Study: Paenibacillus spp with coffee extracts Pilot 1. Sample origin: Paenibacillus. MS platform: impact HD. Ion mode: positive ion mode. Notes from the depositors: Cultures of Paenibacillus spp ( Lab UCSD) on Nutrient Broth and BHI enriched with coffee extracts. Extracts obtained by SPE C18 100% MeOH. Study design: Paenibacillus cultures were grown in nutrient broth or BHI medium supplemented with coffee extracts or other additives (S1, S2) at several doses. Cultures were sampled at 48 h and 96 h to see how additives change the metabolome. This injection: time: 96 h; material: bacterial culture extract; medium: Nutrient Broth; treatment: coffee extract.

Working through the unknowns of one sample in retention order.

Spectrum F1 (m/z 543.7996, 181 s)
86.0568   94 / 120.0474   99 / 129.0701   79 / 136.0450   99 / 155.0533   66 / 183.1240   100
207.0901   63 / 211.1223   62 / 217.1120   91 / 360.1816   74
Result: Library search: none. Formula: undetermined.

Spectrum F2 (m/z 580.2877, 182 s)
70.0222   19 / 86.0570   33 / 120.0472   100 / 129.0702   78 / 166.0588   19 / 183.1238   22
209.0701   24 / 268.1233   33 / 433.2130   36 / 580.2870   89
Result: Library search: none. Formula: undetermined.

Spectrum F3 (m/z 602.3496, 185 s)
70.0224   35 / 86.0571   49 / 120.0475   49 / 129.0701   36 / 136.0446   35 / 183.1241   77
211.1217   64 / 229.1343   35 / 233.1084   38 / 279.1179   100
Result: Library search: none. Formula: undetermined.

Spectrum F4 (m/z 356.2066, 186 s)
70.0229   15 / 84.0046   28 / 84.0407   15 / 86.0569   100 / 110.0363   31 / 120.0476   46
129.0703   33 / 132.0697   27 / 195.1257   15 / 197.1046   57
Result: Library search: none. Formula: undetermined.

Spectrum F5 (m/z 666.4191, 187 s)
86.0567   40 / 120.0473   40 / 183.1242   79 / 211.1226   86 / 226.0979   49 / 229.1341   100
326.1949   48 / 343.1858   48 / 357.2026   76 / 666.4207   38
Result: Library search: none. Formula: undetermined.

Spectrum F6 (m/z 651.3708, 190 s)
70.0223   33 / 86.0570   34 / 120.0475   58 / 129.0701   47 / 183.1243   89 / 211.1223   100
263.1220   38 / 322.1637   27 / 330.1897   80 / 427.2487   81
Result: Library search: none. Formula: undetermined.

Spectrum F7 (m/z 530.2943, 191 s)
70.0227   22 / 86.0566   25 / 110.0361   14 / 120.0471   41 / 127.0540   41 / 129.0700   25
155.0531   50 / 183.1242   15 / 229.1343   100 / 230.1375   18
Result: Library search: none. Formula: undetermined. By mass alone: 127.0540 C10H7+.

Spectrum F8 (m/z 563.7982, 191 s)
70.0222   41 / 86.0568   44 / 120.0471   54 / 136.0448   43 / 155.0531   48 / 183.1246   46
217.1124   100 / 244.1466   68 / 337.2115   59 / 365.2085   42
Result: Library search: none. Formula: undetermined.

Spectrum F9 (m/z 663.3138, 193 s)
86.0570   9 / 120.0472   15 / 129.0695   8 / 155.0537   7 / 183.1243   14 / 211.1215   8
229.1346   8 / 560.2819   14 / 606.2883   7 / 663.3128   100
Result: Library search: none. Formula: undetermined.

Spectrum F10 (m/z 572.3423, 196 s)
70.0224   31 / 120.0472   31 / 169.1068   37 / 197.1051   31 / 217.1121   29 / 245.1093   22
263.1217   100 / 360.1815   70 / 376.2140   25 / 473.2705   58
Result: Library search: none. Formula: undetermined.

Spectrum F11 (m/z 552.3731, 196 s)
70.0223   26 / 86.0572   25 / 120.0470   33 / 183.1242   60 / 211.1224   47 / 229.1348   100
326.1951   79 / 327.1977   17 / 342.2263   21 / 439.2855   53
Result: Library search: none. Formula: undetermined.

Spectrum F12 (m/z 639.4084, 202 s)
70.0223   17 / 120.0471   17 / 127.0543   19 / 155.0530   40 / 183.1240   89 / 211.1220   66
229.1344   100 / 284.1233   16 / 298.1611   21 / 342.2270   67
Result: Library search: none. Formula: undetermined. By mass alone: 127.0543 C10H7+.

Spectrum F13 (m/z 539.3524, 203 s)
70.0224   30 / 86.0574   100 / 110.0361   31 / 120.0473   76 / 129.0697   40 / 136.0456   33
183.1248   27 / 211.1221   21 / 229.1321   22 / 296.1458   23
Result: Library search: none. Formula: undetermined.

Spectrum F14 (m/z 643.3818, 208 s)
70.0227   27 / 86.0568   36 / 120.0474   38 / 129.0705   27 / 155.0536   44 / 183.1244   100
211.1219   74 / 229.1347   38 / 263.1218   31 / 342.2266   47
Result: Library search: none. Formula: undetermined.

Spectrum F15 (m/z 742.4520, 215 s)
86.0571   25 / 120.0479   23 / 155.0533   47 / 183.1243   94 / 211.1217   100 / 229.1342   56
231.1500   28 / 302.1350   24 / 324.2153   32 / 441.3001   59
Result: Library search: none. Formula: undetermined.

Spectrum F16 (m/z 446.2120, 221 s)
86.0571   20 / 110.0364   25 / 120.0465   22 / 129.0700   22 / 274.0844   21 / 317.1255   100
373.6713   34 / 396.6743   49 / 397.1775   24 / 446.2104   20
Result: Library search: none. Formula: undetermined.

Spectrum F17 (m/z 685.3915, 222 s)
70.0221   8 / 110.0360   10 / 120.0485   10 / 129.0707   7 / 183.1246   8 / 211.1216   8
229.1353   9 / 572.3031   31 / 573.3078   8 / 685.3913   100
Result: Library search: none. Formula: undetermined.

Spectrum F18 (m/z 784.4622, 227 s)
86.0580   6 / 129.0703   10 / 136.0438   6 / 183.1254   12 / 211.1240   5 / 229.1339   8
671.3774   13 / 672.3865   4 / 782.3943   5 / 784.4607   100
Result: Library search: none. Formula: undetermined.

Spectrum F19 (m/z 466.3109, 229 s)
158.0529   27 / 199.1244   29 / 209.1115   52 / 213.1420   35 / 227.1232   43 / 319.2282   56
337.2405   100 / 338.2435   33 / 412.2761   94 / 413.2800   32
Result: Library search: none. Formula: undetermined.

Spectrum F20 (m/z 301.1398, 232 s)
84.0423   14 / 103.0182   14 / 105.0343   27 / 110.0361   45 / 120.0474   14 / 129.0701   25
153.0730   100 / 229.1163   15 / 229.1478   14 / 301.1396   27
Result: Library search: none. Formula: undetermined.

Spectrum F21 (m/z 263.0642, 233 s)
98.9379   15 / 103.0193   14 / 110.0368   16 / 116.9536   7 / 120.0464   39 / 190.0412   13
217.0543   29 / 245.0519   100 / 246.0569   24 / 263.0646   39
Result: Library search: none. Formula: undetermined. Precursor loses H2O to 245.0519.

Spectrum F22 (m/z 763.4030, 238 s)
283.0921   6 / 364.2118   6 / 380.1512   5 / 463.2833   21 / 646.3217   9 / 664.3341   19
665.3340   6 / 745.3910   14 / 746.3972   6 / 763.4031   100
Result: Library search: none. Formula: undetermined. Precursor loses H2O to 745.3910.

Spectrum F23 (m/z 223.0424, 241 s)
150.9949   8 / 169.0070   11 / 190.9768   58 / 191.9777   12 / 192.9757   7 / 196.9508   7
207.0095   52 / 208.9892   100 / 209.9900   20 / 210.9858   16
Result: Reads as inorganic or metal-containing ion. A better scan would help confirm this. Estimated probability 0.72.

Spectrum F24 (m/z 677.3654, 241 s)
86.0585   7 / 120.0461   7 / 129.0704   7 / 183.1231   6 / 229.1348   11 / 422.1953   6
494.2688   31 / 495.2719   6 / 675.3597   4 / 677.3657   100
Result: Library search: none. Formula: undetermined.

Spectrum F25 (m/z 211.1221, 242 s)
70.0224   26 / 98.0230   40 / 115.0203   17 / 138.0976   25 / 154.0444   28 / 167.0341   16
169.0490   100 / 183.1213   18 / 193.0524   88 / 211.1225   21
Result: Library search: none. Formula: undetermined.

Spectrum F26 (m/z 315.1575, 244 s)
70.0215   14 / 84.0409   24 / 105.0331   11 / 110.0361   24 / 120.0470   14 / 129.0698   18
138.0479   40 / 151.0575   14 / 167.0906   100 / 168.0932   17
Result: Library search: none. Formula: undetermined.

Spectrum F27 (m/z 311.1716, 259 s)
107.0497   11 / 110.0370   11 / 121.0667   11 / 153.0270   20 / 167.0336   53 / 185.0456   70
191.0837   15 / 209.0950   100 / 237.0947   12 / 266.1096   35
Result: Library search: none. Formula: undetermined. By mass alone: 107.0497 C7H7O+.

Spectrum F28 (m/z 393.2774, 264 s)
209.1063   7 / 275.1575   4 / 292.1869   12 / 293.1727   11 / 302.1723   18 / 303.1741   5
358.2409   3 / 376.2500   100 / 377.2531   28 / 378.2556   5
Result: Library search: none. Candidate ion formulas, none certain: C19H41N2O4S+ (score 0.47, explains 54%). Precursor loses NH3 to 376.2500.

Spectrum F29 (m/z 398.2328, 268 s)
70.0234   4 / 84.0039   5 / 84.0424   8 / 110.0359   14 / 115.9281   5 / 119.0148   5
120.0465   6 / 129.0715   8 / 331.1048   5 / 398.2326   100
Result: Tentative composition C24H32NO4+. A better scan would help confirm this.

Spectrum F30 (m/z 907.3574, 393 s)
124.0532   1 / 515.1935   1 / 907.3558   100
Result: Tentative composition C42H60NaO20+. A better scan would help confirm this.

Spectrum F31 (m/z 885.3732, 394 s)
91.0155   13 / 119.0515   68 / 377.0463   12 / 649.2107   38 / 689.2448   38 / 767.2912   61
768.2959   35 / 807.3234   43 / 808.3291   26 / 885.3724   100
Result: Tentative composition C42H61O20+. This ion alone may not settle the call.

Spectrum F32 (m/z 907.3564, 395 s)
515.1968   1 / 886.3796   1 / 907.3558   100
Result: Tentative composition C42H60NaO20+. A better scan would help confirm this. Estimated probability 0.70.

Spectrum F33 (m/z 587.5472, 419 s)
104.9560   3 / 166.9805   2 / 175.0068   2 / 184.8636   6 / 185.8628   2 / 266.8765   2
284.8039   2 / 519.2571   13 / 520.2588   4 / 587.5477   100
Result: Reads as inorganic or metal-containing ion. A better scan would help confirm this. Estimated probability 0.78.

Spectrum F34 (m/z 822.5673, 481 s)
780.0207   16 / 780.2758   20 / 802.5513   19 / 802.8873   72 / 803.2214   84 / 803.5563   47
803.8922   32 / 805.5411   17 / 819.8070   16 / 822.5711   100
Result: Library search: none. Formula: undetermined. Precursor loses NH3 to 805.5411.
